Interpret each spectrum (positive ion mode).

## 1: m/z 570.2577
[93.033 <78> = C6H5O+; 121.063 <64> = C8H9O+; 131.085 <68> = C10H11+; 145.098 <68>; 153.052 <64>; 174.067 <132>; 181.052 <250>; 183.051 <68>; 189.086 <125>; 199.060 <74> = C9H11O5+; 201.088 <118> = C13H13O2+; 202.095 <81>; 209.117 <74> = C12H17O3+; 219.101 <1000> = C13H15O3+; 220.102 <196>; 227.096 <132>; 237.110 <206> = C13H17O4+; 238.119 <95>; 257.122 <78> = C9H21O8+; 261.090 <68> = C18H13O2+; 263.102 <71>; 267.164 <68>; 270.153 <71> = C10H24NO7+; 288.138 <81> = C20H18NO+; 311.189 <91>; 316.118 <78>; 337.109 <68> = C13H21O10+; 343.099 <145> = C15H19O9+; 353.143 <122> = C14H25O10+; 365.120 <68> = C18H21O8+; 365.150 <71>; 425.501 <88>; 428.129 <78>; 445.233 <74>; 508.028 <78>; 553.623 <98>]
Result: Best ion formula, uncertain: C27H40NO12+. RT = 163 s

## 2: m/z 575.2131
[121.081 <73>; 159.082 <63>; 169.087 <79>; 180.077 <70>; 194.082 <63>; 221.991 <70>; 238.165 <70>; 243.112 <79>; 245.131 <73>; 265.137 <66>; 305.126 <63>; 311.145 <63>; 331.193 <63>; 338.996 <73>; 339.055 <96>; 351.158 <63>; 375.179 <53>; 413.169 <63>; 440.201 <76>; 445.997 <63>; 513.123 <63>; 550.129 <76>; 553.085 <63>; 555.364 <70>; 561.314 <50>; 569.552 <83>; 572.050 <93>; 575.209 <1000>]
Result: Best ion formula, uncertain: C27H36NaO12+. Another ion of the same compound would help confirm this. RT = 172 s

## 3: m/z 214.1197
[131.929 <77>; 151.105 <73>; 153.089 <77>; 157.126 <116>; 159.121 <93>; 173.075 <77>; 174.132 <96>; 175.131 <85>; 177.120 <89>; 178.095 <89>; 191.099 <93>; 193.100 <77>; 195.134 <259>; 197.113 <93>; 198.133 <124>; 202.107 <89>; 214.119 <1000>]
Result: Best ion formula, uncertain: C12H17NNaO+. Another ion of the same compound would help confirm this. RT = 250 s

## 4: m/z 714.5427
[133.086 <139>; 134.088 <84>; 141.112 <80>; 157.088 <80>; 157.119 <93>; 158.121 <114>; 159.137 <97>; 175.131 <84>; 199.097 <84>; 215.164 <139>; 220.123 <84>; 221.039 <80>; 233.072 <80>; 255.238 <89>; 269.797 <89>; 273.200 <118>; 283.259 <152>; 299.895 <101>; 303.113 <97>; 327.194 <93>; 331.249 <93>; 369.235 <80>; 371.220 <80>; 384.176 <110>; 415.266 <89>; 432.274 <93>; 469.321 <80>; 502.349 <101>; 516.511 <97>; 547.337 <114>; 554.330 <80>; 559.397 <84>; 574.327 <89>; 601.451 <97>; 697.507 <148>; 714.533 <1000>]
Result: Best ion formula, uncertain: C36H76NO12+. Another ion of the same compound would help confirm this. RT = 395 s

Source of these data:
Source: Homo sapiens
MS platform: maXis
Study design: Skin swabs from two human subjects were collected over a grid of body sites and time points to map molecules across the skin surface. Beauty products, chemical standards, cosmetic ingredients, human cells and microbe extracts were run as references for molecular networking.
Material: skin swab
Study: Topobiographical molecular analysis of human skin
